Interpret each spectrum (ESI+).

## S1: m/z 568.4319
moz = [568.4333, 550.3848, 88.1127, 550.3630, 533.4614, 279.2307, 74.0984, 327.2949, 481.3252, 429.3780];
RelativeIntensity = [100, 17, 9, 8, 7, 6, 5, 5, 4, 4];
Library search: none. No confident formula. Fragments with one fitting formula: 88.1127 C5H14N+. Elutes at 3.7 min.

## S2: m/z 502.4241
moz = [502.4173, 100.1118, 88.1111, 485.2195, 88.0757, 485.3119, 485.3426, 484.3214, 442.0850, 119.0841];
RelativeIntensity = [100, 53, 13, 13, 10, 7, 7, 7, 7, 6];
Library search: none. Tentative formulas, best first: C32H56NO3+ (score 0.35, explains 38%). Fragments with one fitting formula: 100.1118 C6H14N+, 88.1111 C5H14N+, 88.0757 C4H10NO+. Elutes at 4.2 min.

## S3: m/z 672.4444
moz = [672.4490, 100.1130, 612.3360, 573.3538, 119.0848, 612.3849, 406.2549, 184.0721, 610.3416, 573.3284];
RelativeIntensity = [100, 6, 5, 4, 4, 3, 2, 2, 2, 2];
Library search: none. No confident formula. Fragments with one fitting formula: 100.1130 C6H14N+. Elutes at 4.5 min.

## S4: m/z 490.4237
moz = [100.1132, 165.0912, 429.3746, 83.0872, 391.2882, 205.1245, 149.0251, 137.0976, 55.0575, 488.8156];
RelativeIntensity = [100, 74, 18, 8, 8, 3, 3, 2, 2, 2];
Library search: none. Tentative formulas, best first: C31H56NO3+ (score 0.68, explains 64%). If C31H56NO3+: fragment formulas: 429.3746 C29H49O2+, 165.0912 C10H13O2+, 100.1132 C6H14N+. Elutes at 5.3 min.

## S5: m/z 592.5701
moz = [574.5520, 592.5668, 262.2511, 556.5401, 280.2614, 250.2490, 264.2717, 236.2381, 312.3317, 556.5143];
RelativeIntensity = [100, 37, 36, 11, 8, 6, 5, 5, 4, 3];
Tentatively the lipid Cer 38:2;O2 (C38H73NO3, [M+H]+). Confidence 0.59. Elutes at 7.6 min.
Peaks:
- 236.2381: C16H30N+
- 262.2511: C18H32N+
- 280.2614: C18H34NO+
- 574.5520: C38H72NO2+ loss of H2O
- 592.5668: C38H74NO3+ (precursor)

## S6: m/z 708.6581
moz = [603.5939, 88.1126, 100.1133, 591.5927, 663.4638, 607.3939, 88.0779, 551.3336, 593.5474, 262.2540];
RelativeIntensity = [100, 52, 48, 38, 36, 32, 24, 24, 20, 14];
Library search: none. No confident formula. Fragments with one fitting formula: 100.1133 C6H14N+, 88.1126 C5H14N+. Elutes at 8.1 min.

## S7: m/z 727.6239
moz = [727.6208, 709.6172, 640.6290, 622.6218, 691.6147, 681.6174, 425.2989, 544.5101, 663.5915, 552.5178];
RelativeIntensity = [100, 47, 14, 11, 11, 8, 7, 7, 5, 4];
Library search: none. No confident formula. Losses from the precursor: H2O to 709.6172, CH2O2 to 681.6174. Elutes at 8.1 min.

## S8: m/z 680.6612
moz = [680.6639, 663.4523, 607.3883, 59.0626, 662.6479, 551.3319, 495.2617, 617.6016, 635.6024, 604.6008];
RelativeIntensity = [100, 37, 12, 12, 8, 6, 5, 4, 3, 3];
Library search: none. No confident formula. Losses from the precursor: H2O to 662.6479. Elutes at 8.3 min.

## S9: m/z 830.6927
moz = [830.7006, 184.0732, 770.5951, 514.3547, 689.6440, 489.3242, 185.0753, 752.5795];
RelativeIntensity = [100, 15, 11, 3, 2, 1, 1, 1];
Probably PC O-40:1, C48H96NO7P, as [M+H]+. Confidence 0.79. Elutes at 8.8 min.
Peaks:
- 184.0732: C5H15NO4P+
- 689.6440: C45H85O4+
- 830.7006: C48H97NO7P+ (precursor)

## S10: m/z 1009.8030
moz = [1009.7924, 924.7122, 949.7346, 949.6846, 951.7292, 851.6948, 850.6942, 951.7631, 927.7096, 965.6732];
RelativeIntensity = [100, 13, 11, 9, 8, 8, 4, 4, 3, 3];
Tentative composition C65H105N2O6+. Another ion of the same compound would help confirm this. Confidence 0.56. Elutes at 9.9 min.
Peaks:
- 850.6942: C54H92NO6+
- 851.6948: C58H91O4+
- 924.7122: C60H94NO6+ loss of C5H11N
- 1009.7924: C65H105N2O6+ (precursor)

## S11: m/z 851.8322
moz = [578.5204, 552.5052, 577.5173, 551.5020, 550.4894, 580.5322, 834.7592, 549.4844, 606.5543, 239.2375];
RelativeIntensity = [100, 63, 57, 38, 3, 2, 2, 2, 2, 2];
Tentative composition C54H108NO5+. The selected precursor is its M+1 isotope peak. Elutes at 10.5 min.

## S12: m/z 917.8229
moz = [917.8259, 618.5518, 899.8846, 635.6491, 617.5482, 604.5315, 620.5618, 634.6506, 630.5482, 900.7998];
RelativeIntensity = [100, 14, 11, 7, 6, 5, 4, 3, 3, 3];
Tentative composition C57H109N2O6+. Another ion of the same compound would help confirm this. Confidence 0.76. Elutes at 10.6 min.
Peaks:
- 604.5315: C38H70NO4+
- 620.5618: C39H74NO4+
- 630.5482: C40H72NO4+
- 634.6506: C42H84NO2+
- 900.7998: C57H106NO6+ loss of NH3
- 917.8259: C57H109N2O6+ (precursor)

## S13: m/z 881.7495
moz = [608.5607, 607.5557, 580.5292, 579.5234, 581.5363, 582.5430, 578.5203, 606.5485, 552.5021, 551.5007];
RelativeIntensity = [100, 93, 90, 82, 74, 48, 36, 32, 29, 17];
Tentative composition C55H102NaO6+. Another ion of the same compound would help confirm this. Much of the strong signal is not assigned to this ion. Elutes at 10.8 min.

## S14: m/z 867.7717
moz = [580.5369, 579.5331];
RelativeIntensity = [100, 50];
Composition C55H104NaO5+; not identified further. Another ion of the same compound would help confirm this. Elutes at 11.0 min.

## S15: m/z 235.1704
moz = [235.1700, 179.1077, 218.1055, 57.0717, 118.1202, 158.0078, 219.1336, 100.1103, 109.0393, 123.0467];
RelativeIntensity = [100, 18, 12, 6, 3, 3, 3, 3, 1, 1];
Tentatively 3,5-Ditert-butyl-4-hydroxybenzaldehyde, CC(C)(C)c1cc(C=O)cc(C(C)(C)C)c1O or a related isomer (C15H22O2, [M+H]+). Elutes at 11.5 min.

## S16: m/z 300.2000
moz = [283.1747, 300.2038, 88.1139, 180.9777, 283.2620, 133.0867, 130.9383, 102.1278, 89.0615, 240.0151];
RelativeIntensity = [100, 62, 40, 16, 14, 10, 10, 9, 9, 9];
Tentatively Hexaethylene glycol, OCCOCCOCCOCCOCCOCCO or a related isomer (C12H26O7, [M+NH4]+). Confidence 0.70. Elutes at 12.2 min.
Ranked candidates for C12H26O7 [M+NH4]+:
- Hexaethylene glycol, OCCOCCOCCOCCOCCOCCO (35%)
- other (65%)
Peaks:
- 133.0867: C6H13O3+
- 283.1747: C12H27O7+ loss of NH3
- 300.2038: C12H30NO7+ (precursor)

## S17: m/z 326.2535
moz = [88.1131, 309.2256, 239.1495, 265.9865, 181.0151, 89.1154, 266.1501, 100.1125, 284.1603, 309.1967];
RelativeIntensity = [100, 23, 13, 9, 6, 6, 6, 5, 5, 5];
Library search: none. No confident formula. Fragments with one fitting formula: 100.1125 C6H14N+, 88.1131 C5H14N+. Elutes at 13.0 min.

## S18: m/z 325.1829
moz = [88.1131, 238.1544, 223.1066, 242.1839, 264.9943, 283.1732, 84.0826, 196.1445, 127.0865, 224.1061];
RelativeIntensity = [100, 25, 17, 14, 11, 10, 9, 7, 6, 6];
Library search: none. No confident formula. Losses from the precursor: C2H2O to 283.1732. Fragments with one fitting formula: 88.1131 C5H14N+. Elutes at 13.4 min.

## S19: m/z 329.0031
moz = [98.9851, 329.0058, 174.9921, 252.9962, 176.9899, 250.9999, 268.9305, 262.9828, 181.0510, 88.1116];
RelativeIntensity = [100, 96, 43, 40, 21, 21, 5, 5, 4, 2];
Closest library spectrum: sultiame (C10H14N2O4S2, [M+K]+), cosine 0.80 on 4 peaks; too weak to name it. No confident formula. Elutes at 13.9 min.

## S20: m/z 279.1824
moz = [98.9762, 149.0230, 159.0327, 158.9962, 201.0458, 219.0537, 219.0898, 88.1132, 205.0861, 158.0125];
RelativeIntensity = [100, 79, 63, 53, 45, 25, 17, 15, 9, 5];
Likely calcium adduct ion: CaC12H31O4+. Confidence 0.51. Elutes at 16.0 min.

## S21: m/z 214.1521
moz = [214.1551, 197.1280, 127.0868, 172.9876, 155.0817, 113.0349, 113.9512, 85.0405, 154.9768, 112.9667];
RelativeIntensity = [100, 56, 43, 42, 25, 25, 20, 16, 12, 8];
C10H20N3O2+; most likely C10H19N3O2 as [M+H]+. No structure assigned. Confidence 0.78. Elutes at 16.7 min.
Peaks:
- 85.0405: C3H5N2O+
- 113.0349: C4H5N2O2+
- 127.0868: C6H11N2O+ loss of C4H9NO
- 155.0817: C7H11N2O2+ loss of C3H9N
- 197.1280: C10H17N2O2+ loss of NH3
- 214.1551: C10H20N3O2+ (precursor)

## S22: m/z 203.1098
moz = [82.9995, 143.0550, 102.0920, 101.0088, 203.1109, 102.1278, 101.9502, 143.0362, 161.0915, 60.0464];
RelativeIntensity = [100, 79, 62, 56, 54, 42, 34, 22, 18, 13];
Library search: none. No confident formula. Elutes at 16.8 min.

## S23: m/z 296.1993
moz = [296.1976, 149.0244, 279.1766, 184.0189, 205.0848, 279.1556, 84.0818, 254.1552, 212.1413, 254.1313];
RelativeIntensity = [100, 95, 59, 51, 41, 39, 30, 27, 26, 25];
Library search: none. No confident formula. Fragments with one fitting formula: 84.0818 C5H10N+. Elutes at 17.9 min.

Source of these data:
Organism: Homo sapiens
This injection: material: plasma; treatment: peak exercise; method: reversed-phase LC-MS, positive mode, QTOF; clinical group: scleroderma, high risk, borderline pulmonary pressures
Project: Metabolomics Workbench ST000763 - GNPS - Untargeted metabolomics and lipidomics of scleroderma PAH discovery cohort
